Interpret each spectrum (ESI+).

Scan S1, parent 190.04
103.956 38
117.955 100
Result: Reads as inorganic or metal-containing ion. A better scan would help confirm this. Confidence 0.78. RT 18.3 min.

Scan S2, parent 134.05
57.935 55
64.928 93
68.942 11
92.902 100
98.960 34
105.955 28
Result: Reads as inorganic or metal-containing ion. Confidence 0.80. RT 18.3 min.

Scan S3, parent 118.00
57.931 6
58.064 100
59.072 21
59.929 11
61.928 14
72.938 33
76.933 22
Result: Reads as inorganic or metal-containing ion. A better scan would help confirm this. Confidence 0.78. RT 18.3 min.

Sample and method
Instrument: ABI Sciex 5600 TripleTOF
Run type: standard
Sample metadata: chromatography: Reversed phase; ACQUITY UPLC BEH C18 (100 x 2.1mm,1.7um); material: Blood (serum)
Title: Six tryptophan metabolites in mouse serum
